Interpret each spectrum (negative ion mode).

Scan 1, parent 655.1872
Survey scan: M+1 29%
117.0288(25)
119.0430(51)
145.0282(1000) (C9H5O2-)
145.1594(19)
146.0318(113)
163.0396(80) (C9H7O3-)
164.0463(18)
383.1170(27)
613.1797(27)
655.1882(151) (precursor)
Annotation: [M-H]- of C29H36O17; a weak lead is CC(=O)OCC1OC(CO)(OC2OC(COC(C)=O)C(OC(C)=O)C(OC(C)=O)C2O)C(OC(=O)C=Cc2ccc(O)cc2)C1O or something close to it. Likely class: Carboxylic acids and derivatives. Eluted at 0.2 min. Collision energy 20.

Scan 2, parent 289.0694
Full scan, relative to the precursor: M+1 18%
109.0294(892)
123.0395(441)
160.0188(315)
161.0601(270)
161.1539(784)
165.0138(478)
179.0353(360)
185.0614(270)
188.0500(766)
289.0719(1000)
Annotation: Composition C15H13O6-; not identified further. This scan alone may not settle the call. Much of the strong signal is not assigned to this ion. Eluted at 0.2 min. Collision energy 20.

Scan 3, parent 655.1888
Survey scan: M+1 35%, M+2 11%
117.0341(37)
119.0470(18)
145.0282(1000) (C9H5O2-)
146.0304(101)
163.0380(109)
164.0444(20)
383.1185(28)
595.1685(29)
613.1802(33)
655.1882(169) (precursor)
Annotation: [M-H]- of C29H36O17; a weak lead is CC(=O)OCC1OC(CO)(OC2OC(COC(C)=O)C(OC(C)=O)C(OC(C)=O)C2O)C(OC(=O)C=Cc2ccc(O)cc2)C1O or something close to it. Likely class: Carboxylic acids and derivatives. Eluted at 0.3 min. Collision energy 20.

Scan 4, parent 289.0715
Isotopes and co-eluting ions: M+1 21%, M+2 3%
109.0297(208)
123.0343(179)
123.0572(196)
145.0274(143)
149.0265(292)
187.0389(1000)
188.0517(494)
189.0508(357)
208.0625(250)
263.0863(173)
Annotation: Composition C15H13O6-; not identified further. This scan alone may not settle the call. Much of the strong signal is not assigned to this ion. Eluted at 0.3 min. Collision energy 20.

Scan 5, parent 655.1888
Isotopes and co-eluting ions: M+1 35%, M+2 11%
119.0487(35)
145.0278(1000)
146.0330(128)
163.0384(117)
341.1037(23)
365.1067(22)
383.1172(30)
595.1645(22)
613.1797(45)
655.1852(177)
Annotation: Ion formula probably C29H35O17-. This scan alone may not settle the call. Much of the strong signal is not assigned to this ion. Eluted at 0.3 min. Collision energy 20.

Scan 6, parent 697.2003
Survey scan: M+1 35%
119.0469(26)
145.0286(1000) (C9H5O2-)
146.0305(132)
147.0461(21)
163.0387(35)
163.0563(26)
425.1216(35)
425.1448(92) (C20H25O10-)
655.1869(31)
697.1950(233) (precursor)
Annotation: Likely formula C31H38O18 ([M-H]-, ion C31H37O18-). Eluted at 0.3 min. Collision energy 20.
Structure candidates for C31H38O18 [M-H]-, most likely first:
CC(=O)OCC1OC(OC2(COC(C)=O)OC(COC(C)=O)C(OC(C)=O)C2OC(=O)C=Cc2ccc(O)cc2)C(OC(C)=O)C(O)C1O (0.11)
CC(=O)OCC1OC(OC2(COC(C)=O)OC(COC(C)=O)C(O)C2OC(=O)C=Cc2ccc(O)cc2)C(OC(C)=O)C(OC(C)=O)C1O (0.05)
other (0.84)

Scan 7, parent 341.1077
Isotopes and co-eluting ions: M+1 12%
101.0172(99)
119.0293(144)
164.0476(1000)
171.0457(154) (C11H7O2-)
282.1582(99)
Annotation: Ion formula probably C12H21O11-. This scan alone may not settle the call. Eluted at 0.3 min. Collision energy 20.

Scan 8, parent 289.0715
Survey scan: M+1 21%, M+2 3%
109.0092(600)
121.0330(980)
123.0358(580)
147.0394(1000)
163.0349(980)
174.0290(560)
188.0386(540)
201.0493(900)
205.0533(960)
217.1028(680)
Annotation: Composition C15H13O6-; not identified further. This scan alone may not settle the call. Much of the strong signal is not assigned to this ion. Eluted at 0.3 min. Collision energy 20.

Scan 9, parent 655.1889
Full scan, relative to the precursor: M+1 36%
117.0324(57)
119.0484(35)
145.0283(1000) (C9H5O2-)
146.0320(110)
163.0405(61) (C9H7O3-)
164.0332(27)
383.1180(21)
595.1835(22)
613.1768(38)
655.1966(162)
Annotation: [M-H]- of C29H36O17; a weak lead is CC(=O)OCC1OC(CO)(OC2OC(COC(C)=O)C(OC(C)=O)C(OC(C)=O)C2O)C(OC(=O)C=Cc2ccc(O)cc2)C1O or something close to it. Likely class: Carboxylic acids and derivatives. Eluted at 0.3 min. Collision energy 20.

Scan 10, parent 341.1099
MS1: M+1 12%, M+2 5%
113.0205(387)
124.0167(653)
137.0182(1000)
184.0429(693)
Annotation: Ion formula probably C12H21O11-. This scan alone may not settle the call. Much of the strong signal is not assigned to this ion. Eluted at 0.3 min. Collision energy 20.

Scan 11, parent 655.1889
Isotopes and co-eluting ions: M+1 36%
117.0323(50)
145.0282(1000) (C9H5O2-)
146.0316(70)
146.0390(32)
163.0388(107) (C9H7O3-)
383.1191(31)
553.1683(24)
595.1556(23)
613.1523(32)
655.1803(147) (precursor)
Annotation: [M-H]- of C29H36O17; a weak lead is CC(=O)OCC1OC(CO)(OC2OC(COC(C)=O)C(OC(C)=O)C(OC(C)=O)C2O)C(OC(=O)C=Cc2ccc(O)cc2)C1O or something close to it. Likely class: Carboxylic acids and derivatives. Eluted at 0.3 min. Collision energy 20.

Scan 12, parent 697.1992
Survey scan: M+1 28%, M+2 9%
117.0891(153)
117.1331(65)
117.1531(33)
119.0498(50) (C8H7O-)
145.0292(1000) (C9H5O2-)
146.0305(66)
163.0196(41)
163.0399(128) (C9H7O3-)
425.1331(61) (C16H25O13-)
697.2026(260) (precursor)
Annotation: Likely formula C31H38O18 ([M-H]-, ion C31H37O18-). Eluted at 0.3 min. Collision energy 20.
Structure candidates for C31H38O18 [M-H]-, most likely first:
CC(=O)OCC1OC(OC2(COC(C)=O)OC(COC(C)=O)C(OC(C)=O)C2OC(=O)C=Cc2ccc(O)cc2)C(OC(C)=O)C(O)C1O (0.11)
CC(=O)OCC1OC(OC2(COC(C)=O)OC(COC(C)=O)C(O)C2OC(=O)C=Cc2ccc(O)cc2)C(OC(C)=O)C(OC(C)=O)C1O (0.05)
other (0.84)

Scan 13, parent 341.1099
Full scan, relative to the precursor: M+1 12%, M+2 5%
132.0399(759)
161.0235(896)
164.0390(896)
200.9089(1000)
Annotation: Ion formula probably C12H21O11-. This scan alone may not settle the call. Much of the strong signal is not assigned to this ion. Eluted at 0.3 min. Collision energy 20.

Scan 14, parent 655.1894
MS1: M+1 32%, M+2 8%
117.0334(90) (C8H5O-)
145.0293(1000) (C9H5O2-)
146.0189(30)
146.0340(75)
163.0400(111) (C9H7O3-)
383.1206(19)
425.1460(19)
595.1616(24)
613.1607(29)
655.1879(161) (precursor)
Annotation: [M-H]- of C29H36O17; a weak lead is CC(=O)OCC1OC(CO)(OC2OC(COC(C)=O)C(OC(C)=O)C(OC(C)=O)C2O)C(OC(=O)C=Cc2ccc(O)cc2)C1O or something close to it. Likely class: Carboxylic acids and derivatives. Eluted at 0.3 min. Collision energy 20.

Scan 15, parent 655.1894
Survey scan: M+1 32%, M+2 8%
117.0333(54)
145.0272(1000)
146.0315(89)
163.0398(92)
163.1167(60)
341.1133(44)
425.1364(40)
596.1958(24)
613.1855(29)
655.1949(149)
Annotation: Ion formula probably C29H35O17-. This scan alone may not settle the call. Much of the strong signal is not assigned to this ion. Eluted at 0.3 min. Collision energy 20.

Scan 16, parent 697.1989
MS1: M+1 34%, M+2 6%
119.0501(19)
145.0307(1000) (C9H5O2-)
146.0267(297)
291.0686(19)
383.1324(22)
425.1307(25)
511.1296(22)
554.1502(29)
655.1833(74) (C29H35O17- (C2H2O lost))
697.1973(160) (precursor)
Annotation: Likely formula C31H38O18 ([M-H]-, ion C31H37O18-). Eluted at 0.3 min. Collision energy 20.
Structure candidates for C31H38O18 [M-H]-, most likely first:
CC(=O)OCC1OC(OC2(COC(C)=O)OC(COC(C)=O)C(OC(C)=O)C2OC(=O)C=Cc2ccc(O)cc2)C(OC(C)=O)C(O)C1O (0.11)
CC(=O)OCC1OC(OC2(COC(C)=O)OC(COC(C)=O)C(O)C2OC(=O)C=Cc2ccc(O)cc2)C(OC(C)=O)C(OC(C)=O)C1O (0.05)
other (0.84)

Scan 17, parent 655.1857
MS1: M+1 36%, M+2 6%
117.0401(39)
119.0477(41)
145.0079(34)
145.0300(1000) (C9H5O2-)
146.0320(96)
163.0399(93) (C9H7O3-)
187.0703(35)
371.1449(30)
383.1260(36)
655.1866(195) (precursor)
Annotation: Likely formula C29H36O17 ([M-H]-, ion C29H35O17-). This scan alone may not settle the call. Eluted at 0.4 min. Collision energy 20.

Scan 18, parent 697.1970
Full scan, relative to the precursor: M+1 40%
117.0300(35)
119.0528(19)
145.0298(1000) (C9H5O2-)
146.0379(24)
166.9998(19)
195.9664(18)
323.0974(31)
351.9759(41)
402.0624(34)
697.2029(154) (precursor)
Annotation: Likely formula C31H38O18 ([M-H]-, ion C31H37O18-). Eluted at 0.4 min. Collision energy 20.
Structure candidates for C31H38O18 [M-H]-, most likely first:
CC(=O)OCC1OC(OC2(COC(C)=O)OC(COC(C)=O)C(OC(C)=O)C2OC(=O)C=Cc2ccc(O)cc2)C(OC(C)=O)C(O)C1O (0.11)
CC(=O)OCC1OC(OC2(COC(C)=O)OC(COC(C)=O)C(O)C2OC(=O)C=Cc2ccc(O)cc2)C(OC(C)=O)C(OC(C)=O)C1O (0.05)
other (0.84)

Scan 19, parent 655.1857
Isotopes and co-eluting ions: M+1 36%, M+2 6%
145.0291(1000) (C9H5O2-)
146.0316(74)
163.0390(187) (C9H7O3-)
323.1064(70) (C23H15O2-)
365.1068(27)
365.1613(31)
383.1236(38)
384.1174(34)
613.1746(75) (C27H33O16- (C2H2O lost))
655.1902(150) (precursor)
Annotation: [M-H]- of C29H36O17; a weak lead is CC(=O)OCC1OC(CO)(OC2OC(COC(C)=O)C(OC(C)=O)C(OC(C)=O)C2O)C(OC(=O)C=Cc2ccc(O)cc2)C1O or something close to it. Likely class: Carboxylic acids and derivatives. Eluted at 0.4 min. Collision energy 20.

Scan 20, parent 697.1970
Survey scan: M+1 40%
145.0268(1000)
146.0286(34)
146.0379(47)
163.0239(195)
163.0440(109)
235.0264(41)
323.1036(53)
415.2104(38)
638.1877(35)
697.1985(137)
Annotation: Likely formula C31H38O18 ([M-H]-, ion C31H37O18-). Much of the strong signal is not assigned to this ion. Eluted at 0.4 min. Collision energy 20.

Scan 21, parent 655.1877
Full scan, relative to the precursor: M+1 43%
117.0304(83)
119.0505(39)
145.0233(474)
145.0307(1000) (C9H5O2-)
145.1160(47)
146.0177(247)
263.0768(38)
425.1404(93) (C27H21O5-)
613.1707(61)
655.1901(165) (precursor)
Annotation: Likely formula C29H36O17 ([M-H]-, ion C29H35O17-). Eluted at 0.4 min. Collision energy 20.

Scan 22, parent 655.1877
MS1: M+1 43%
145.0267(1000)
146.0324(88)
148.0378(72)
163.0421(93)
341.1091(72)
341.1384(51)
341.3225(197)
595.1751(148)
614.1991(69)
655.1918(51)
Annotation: Ion formula probably C29H35O17-. This scan alone may not settle the call. Much of the strong signal is not assigned to this ion. Eluted at 0.4 min. Collision energy 20.

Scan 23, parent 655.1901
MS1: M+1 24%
117.0346(113) (C8H5O-)
145.0282(1000) (C9H5O2-)
145.0995(143)
147.0326(39)
150.9389(492)
163.0449(117)
365.1175(39)
426.1121(53)
547.1760(40)
655.1803(158) (precursor)
Annotation: [M-H]- of C29H36O17; a weak lead is CC(=O)OCC1OC(CO)(OC2OC(COC(C)=O)C(OC(C)=O)C(OC(C)=O)C2O)C(OC(=O)C=Cc2ccc(O)cc2)C1O or something close to it. Likely class: Carboxylic acids and derivatives. This scan alone may not settle the call. Eluted at 0.4 min. Collision energy 20.

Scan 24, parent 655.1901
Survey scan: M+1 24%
119.0568(26)
145.0294(1000) (C9H5O2-)
146.0356(29)
147.0282(27)
163.0357(46)
289.0640(27)
560.1192(62)
571.1611(91)
595.1675(29)
613.1688(54)
Annotation: Likely formula C29H36O17 ([M-H]-, ion C29H35O17-). This scan alone may not settle the call. Eluted at 0.4 min. Collision energy 20.

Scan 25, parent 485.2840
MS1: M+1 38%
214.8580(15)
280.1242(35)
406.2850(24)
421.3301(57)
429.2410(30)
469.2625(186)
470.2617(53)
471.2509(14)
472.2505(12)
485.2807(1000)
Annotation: Ion formula probably C29H42O4P-. This scan alone may not settle the call. Eluted at 1.8 min. Collision energy 20.

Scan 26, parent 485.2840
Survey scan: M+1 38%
168.8830(8)
203.1489(10)
280.1260(67)
298.0911(9)
391.4252(8)
421.3069(24)
469.2548(99) (C28H38O4P- (CH4 lost))
470.2679(72)
476.9811(14)
485.2839(1000) (precursor)
Annotation: [M-H]- of C29H43O4P; best candidate, uncertain: CC(C)(C)c1cc2c(c(C(C)(C)C)c1)OP(=O)(O)Oc1c(cc(C(C)(C)C)cc1C(C)(C)C)C2. This scan alone may not settle the call. Eluted at 1.8 min. Collision energy 20.
Structure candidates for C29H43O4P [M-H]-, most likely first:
CC(C)(C)c1cc2c(c(C(C)(C)C)c1)OP(=O)(O)Oc1c(cc(C(C)(C)C)cc1C(C)(C)C)C2 (0.58)
other (0.42)

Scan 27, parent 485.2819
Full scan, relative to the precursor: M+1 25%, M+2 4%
280.1164(11)
405.2859(18)
413.1880(18) (C24H30O4P- (C5H12 lost))
421.3109(43)
439.2013(12)
456.2224(12)
466.2209(21)
469.2528(180) (C28H38O4P- (CH4 lost))
470.2600(31)
485.2793(1000) (precursor)
Annotation: [M-H]- of C29H43O4P; best candidate, uncertain: CC(C)(C)c1cc2c(c(C(C)(C)C)c1)OP(=O)(O)Oc1c(cc(C(C)(C)C)cc1C(C)(C)C)C2. This scan alone may not settle the call. Eluted at 1.8 min. Collision energy 20.
Structure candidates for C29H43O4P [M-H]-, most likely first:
CC(C)(C)c1cc2c(c(C(C)(C)C)c1)OP(=O)(O)Oc1c(cc(C(C)(C)C)cc1C(C)(C)C)C2 (0.58)
other (0.42)

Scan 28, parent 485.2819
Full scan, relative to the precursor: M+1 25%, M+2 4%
280.1187(24)
364.2414(14)
406.2804(14)
422.3128(27)
427.2162(10)
428.2133(27)
429.2144(28)
469.2557(69) (C28H38O4P- (CH4 lost))
470.2623(63)
485.2825(1000) (precursor)
Annotation: [M-H]- of C29H43O4P; best candidate, uncertain: CC(C)(C)c1cc2c(c(C(C)(C)C)c1)OP(=O)(O)Oc1c(cc(C(C)(C)C)cc1C(C)(C)C)C2. This scan alone may not settle the call. Eluted at 1.8 min. Collision energy 20.
Structure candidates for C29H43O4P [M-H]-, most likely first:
CC(C)(C)c1cc2c(c(C(C)(C)C)c1)OP(=O)(O)Oc1c(cc(C(C)(C)C)cc1C(C)(C)C)C2 (0.58)
other (0.42)

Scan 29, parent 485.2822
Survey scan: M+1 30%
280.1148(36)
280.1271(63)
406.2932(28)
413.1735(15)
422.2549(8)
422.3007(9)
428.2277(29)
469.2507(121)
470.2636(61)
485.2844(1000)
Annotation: Ion formula probably C29H42O4P-. This scan alone may not settle the call. Eluted at 1.8 min. Collision energy 20.

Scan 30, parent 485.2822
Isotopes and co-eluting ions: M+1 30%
280.1219(27)
374.9680(7)
410.3183(12)
421.3092(20)
455.2293(66)
469.2481(177) (C28H38O4P- (CH4 lost))
469.3414(27)
470.2608(60)
470.3559(12)
485.2816(1000) (precursor)
Annotation: [M-H]- of C29H43O4P; best candidate, uncertain: CC(C)(C)c1cc2c(c(C(C)(C)C)c1)OP(=O)(O)Oc1c(cc(C(C)(C)C)cc1C(C)(C)C)C2. This scan alone may not settle the call. Eluted at 1.8 min. Collision energy 20.
Structure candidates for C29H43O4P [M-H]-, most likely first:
CC(C)(C)c1cc2c(c(C(C)(C)C)c1)OP(=O)(O)Oc1c(cc(C(C)(C)C)cc1C(C)(C)C)C2 (0.58)
other (0.42)

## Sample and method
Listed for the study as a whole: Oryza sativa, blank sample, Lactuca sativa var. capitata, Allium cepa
Instrument: Waters Xevo G2 Q-Tof
This injection: tissue: pericarp; organism: Musa x paradisiaca
Title: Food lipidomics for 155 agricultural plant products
